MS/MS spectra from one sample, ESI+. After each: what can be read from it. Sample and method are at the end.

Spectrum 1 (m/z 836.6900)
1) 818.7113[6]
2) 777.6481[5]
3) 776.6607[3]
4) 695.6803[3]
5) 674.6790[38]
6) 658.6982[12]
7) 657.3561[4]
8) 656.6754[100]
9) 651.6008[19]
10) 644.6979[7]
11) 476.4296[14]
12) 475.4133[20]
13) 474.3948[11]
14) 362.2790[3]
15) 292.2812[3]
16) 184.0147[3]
The ion is C50H94NO8+. This scan alone may not settle the call. Observed at 3394 s.

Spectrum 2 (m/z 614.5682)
1) 471.3360[4]
2) 366.3690[7]
3) 349.3412[4]
4) 340.6737[3]
5) 309.2953[4]
6) 308.2925[22] <C20H38NO+>
7) 307.3095[61]
8) 298.8412[4]
9) 292.2918[5]
10) 266.2832[100] <C18H36N+>
11) 265.2702[27]
12) 264.2672[32] <C18H34N+>
13) 241.2126[4]
14) 226.2216[3]
15) 185.7797[3]
16) 174.1010[3]
17) 123.1160[5] <C9H15+>
18) 121.1003[6] <C9H13+>
19) 110.8435[4]
20) 109.1007[11] <C8H13+>
21) 97.1008[18] <C7H13+>
22) 95.0849[16] <C7H11+>
Ion formula probably C37H76NO5+. This scan alone may not settle the call. Observed at 3431 s.

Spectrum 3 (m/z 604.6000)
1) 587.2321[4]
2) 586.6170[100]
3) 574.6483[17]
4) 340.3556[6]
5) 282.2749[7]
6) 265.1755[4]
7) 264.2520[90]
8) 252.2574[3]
Ion formula probably C40H78NO2+. This scan alone may not settle the call. Much of the strong signal is not assigned to this ion. Observed at 3479 s.

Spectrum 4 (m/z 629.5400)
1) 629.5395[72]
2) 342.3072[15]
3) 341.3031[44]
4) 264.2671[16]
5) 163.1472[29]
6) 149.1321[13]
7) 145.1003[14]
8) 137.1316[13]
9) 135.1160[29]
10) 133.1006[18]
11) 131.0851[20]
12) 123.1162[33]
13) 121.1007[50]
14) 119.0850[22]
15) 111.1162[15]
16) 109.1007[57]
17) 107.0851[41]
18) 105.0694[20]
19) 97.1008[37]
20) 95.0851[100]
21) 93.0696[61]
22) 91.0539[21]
By mass alone: 163.1472 C12H19+, 149.1321 C11H17+, 145.1003 C11H13+, 137.1316 C10H17+, 135.1160 C10H15+, 133.1006 C10H13+, 131.0851 C10H11+, 123.1162 C9H15+, 121.1007 C9H13+, 119.0850 C9H11+, 111.1162 C8H15+, 109.1007 C8H13+, 107.0851 C8H11+, 105.0694 C8H9+, 97.1008 C7H13+, 95.0851 C7H11+, 93.0696 C7H9+, 91.0539 C7H7+. Often a marker: 91.0539 (benzyl or tropylium); isomers are possible. Ranked ion formulas (unconfirmed): C36H73N2O6+, score 0.22. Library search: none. Observed at 3483 s.

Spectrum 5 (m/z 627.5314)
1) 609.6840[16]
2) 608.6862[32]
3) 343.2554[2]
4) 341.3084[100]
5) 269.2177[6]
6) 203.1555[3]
Ion formula probably C41H71O4+. This scan alone may not settle the call. Much of the strong signal is not assigned to this ion. Observed at 3555 s.

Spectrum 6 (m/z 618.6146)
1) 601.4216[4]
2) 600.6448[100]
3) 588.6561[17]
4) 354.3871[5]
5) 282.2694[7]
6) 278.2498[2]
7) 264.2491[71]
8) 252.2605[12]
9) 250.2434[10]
The ion is C41H80NO2+. This scan alone may not settle the call. Much of the strong signal is not assigned to this ion. Observed at 3569 s.

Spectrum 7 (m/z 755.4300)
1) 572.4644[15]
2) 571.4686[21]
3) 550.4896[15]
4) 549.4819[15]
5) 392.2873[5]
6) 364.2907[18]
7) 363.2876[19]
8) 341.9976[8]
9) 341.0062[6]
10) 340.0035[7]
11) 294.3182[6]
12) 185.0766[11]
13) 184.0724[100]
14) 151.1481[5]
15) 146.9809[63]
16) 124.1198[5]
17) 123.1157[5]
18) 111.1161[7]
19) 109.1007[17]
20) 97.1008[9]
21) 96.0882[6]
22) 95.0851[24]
By mass alone: 151.1481 C11H19+, 111.1161 C8H15+, 109.1007 C8H13+, 97.1008 C7H13+, 95.0851 C7H11+. No confident formula. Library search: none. Observed at 3577 s.

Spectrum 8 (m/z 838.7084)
1) 779.6669[4]
2) 778.6577[4]
3) 676.7079[42]
4) 660.7056[11]
5) 659.4581[3]
6) 658.7193[100] <C46H92N+>
7) 653.6481[4]
8) 646.7566[6]
9) 292.3041[4]
Ion C50H96NO8+, likely [M+H]+ of C50H95NO8; structure open. Likely class: Sphingolipids. This scan alone may not settle the call. Observed at 3591 s.

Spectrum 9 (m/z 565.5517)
1) 565.5552[61] <precursor>
2) 519.3597[5]
3) 327.3364[5]
4) 310.3098[17]
5) 297.2770[58] <C19H37O2+>
6) 282.2778[17]
7) 257.2461[25] <C16H33O2+>
8) 239.2356[52] <C16H31O+>
9) 221.2244[8] <C16H29+>
10) 165.1631[9] <C12H21+>
11) 151.1466[8] <C11H19+>
12) 141.1632[7] <C10H21+>
13) 137.1317[20] <C10H17+>
14) 127.1476[11] <C9H19+>
15) 125.1316[8] <C9H17+>
16) 123.1162[51] <C9H15+>
17) 113.1319[20] <C8H17+>
18) 111.1162[25] <C8H15+>
19) 109.1006[71] <C8H13+>
20) 99.1164[37] <C7H15+>
21) 97.1008[61] <C7H13+>
22) 95.0851[100] <C7H11+>
Ion formula probably C37H73O3+. This ion alone may not settle the call. Observed at 3598 s.

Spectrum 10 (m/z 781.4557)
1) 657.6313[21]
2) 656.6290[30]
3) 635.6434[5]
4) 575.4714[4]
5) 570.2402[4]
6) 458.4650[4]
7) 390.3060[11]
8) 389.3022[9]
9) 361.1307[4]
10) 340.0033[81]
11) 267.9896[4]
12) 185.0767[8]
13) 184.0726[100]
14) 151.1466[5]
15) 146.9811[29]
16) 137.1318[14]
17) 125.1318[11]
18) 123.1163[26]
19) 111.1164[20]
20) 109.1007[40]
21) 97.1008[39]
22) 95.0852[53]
By mass alone: 137.1318 C10H17+, 125.1318 C9H17+, 123.1163 C9H15+, 111.1164 C8H15+, 109.1007 C8H13+, 97.1008 C7H13+, 95.0852 C7H11+. No confident formula. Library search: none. Observed at 3603 s.

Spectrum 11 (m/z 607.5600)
1) 607.5619[100] <precursor>
2) 551.3269[4]
3) 495.2627[8]
4) 340.3559[4]
5) 267.2676[14] <C18H35O+>
6) 266.2819[4]
7) 266.2550[4]
8) 249.2567[6] <C18H33+>
9) 165.1627[5] <C12H21+>
10) 151.1474[8] <C11H19+>
11) 137.1318[16] <C10H17+>
12) 135.1162[7] <C10H15+>
13) 125.1322[5] <C9H17+>
14) 123.1163[39] <C9H15+>
15) 121.1006[9] <C9H13+>
16) 111.1164[26] <C8H15+>
17) 110.1041[5]
18) 109.1007[68] <C8H13+>
19) 98.1042[4]
20) 97.1008[49] <C7H13+>
21) 96.0885[6]
22) 95.0852[90] <C7H11+>
The ion is C39H75O4+. Likely class: Glycerolipids. Observed at 3624 s.

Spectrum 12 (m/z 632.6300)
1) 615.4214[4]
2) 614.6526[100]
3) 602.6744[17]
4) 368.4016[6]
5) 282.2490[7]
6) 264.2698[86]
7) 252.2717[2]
Ion formula probably C42H82NO2+. This scan alone may not settle the call. Much of the strong signal is not assigned to this ion. Observed at 3636 s.

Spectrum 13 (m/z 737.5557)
1) 711.5224[5]
2) 639.6755[5]
3) 616.0046[5]
4) 515.8475[5]
5) 454.1987[6]
6) 312.0112[5]
7) 211.0358[6] <C6H12O6P+>
8) 190.9083[5]
9) 186.0773[24]
10) 185.0760[37]
11) 184.0723[100] <C5H15NO4P+>
12) 155.0096[28] <C3H8O5P+>
13) 138.1643[5]
14) 118.0924[4]
15) 105.0538[4] <C4H9O3+>
16) 98.9839[6] <H4O4P+>
17) 95.0850[6] <C7H11+>
Probably SM 37:5;O2, C42H77N2O6P, as [M+H]+. Observed at 3643 s.

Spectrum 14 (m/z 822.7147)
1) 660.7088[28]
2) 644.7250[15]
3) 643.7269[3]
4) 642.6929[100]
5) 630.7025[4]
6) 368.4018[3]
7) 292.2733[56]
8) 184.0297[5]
The ion is C50H96NO7+. This scan alone may not settle the call. Observed at 3648 s.

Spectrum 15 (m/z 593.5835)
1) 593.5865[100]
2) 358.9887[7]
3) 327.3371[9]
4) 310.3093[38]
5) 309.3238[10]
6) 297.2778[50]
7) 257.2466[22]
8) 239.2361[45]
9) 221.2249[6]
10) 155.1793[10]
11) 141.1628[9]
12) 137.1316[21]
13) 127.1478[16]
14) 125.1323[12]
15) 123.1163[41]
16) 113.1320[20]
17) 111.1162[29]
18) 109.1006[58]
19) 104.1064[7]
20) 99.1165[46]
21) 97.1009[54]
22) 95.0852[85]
Ranked ion formulas (unconfirmed): C39H77O3+, score 0.83. The first would be C39H76O3 as [M+H]+. If C39H77O3+: fragment formulas: 297.2778 C19H37O2+, 257.2466 C16H33O2+, 239.2361 C16H31O+, 221.2249 C16H29+, 155.1793 C11H23+, 141.1628 C10H21+, 137.1316 C10H17+, 127.1478 C9H19+, 125.1323 C9H17+, 123.1163 C9H15+, 113.1320 C8H17+, 111.1162 C8H15+, 109.1006 C8H13+, 99.1165 C7H15+, 97.1009 C7H13+, 95.0852 C7H11+. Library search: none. Observed at 3749 s.

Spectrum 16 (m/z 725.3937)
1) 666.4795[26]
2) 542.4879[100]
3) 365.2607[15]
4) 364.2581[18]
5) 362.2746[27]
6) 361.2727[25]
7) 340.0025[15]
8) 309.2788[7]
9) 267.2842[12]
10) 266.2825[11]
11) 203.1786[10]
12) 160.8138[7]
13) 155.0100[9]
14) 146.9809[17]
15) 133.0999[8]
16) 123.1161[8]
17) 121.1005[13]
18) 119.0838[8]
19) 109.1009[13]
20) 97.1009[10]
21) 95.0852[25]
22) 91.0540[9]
By mass alone: 133.0999 C10H13+, 123.1161 C9H15+, 121.1005 C9H13+, 109.1009 C8H13+, 97.1009 C7H13+, 95.0852 C7H11+, 91.0540 C7H7+. No confident formula. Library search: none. Observed at 3750 s.

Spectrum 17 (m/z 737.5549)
1) 716.3120[3]
2) 681.5306[3]
3) 668.9544[3]
4) 546.0998[2]
5) 514.0883[3]
6) 503.2667[3]
7) 386.1245[2]
8) 257.8921[2]
9) 245.8973[4]
10) 239.0024[2]
11) 211.2134[3]
12) 211.0349[7]
13) 186.0769[23]
14) 185.0759[31]
15) 184.0723[100] <C5H15NO4P+>
16) 155.0095[23] <C3H8O5P+>
17) 135.1149[4]
18) 120.0472[5]
19) 109.1011[3]
20) 95.0851[5] <C7H11+>
Probably SM 37:5;O2, C42H77N2O6P, as [M+H]+. Observed at 3768 s.

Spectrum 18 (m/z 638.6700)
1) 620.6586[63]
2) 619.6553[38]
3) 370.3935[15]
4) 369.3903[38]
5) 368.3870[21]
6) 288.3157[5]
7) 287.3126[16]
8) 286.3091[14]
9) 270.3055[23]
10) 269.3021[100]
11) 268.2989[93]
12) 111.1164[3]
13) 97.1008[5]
Likely inorganic or metal-containing ion. This scan alone may not settle the call. Observed at 3774 s.

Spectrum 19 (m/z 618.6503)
1) 618.6522[100] <precursor>
2) 369.3903[3]
3) 368.3872[38] <C24H50NO+>
4) 340.3562[1]
5) 296.3301[1]
6) 269.3024[2]
7) 268.2989[29] <C18H38N+>
8) 111.1165[2] <C8H15+>
9) 97.1009[3] <C7H13+>
Ion C42H84NO+, likely [M+H]+ of C42H83NO; structure open. Observed at 3778 s.
Possible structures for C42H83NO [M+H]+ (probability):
  N-[(Z)-octadec-9-enyl]tetracosanamide, CCCCCCCCC=CCCCCCCCCNC(=O)CCCCCCCCCCCCCCCCCCCCCCC: 0.50
  other: 0.50

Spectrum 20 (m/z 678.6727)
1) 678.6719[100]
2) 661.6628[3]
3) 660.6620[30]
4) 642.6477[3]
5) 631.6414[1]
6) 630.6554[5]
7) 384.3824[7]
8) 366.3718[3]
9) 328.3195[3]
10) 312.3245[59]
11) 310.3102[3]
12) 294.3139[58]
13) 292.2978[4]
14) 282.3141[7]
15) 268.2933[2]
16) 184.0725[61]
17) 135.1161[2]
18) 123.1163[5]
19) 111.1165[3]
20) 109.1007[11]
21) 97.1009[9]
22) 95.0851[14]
Neutral losses: H2O to 660.6620. By mass alone: 123.1163 C9H15+, 109.1007 C8H13+, 97.1009 C7H13+, 95.0851 C7H11+. No confident formula. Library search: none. Observed at 3783 s.

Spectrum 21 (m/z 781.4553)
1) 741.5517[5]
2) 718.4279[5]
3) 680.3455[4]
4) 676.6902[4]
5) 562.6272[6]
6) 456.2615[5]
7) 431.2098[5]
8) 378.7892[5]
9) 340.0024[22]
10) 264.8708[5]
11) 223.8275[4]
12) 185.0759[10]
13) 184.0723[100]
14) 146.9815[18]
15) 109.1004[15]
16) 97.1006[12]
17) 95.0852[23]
By mass alone: 109.1004 C8H13+, 97.1006 C7H13+, 95.0852 C7H11+. No confident formula. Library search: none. Observed at 3791 s.

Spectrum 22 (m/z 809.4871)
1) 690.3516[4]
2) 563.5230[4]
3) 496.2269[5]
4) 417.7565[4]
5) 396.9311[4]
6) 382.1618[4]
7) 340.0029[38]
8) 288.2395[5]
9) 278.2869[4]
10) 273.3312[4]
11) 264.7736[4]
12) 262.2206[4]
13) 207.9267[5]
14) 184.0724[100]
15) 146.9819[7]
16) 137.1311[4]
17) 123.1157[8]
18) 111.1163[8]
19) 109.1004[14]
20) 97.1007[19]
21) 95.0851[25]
By mass alone: 123.1157 C9H15+, 111.1163 C8H15+, 109.1004 C8H13+, 97.1007 C7H13+, 95.0851 C7H11+. No confident formula. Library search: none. Observed at 3803 s.

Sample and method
Species: Homo sapiens
Acquired on: LTQ Orbitrap Velos
Preparation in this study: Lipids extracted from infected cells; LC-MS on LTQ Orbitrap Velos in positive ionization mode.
This injection: treatment: icSARS-CoV infection; time: 48 h post-infection; method: lipidomics, positive ionization, LTQ Orbitrap Velos; dose: MOI 5; material: cells; strain: 2B4
Study: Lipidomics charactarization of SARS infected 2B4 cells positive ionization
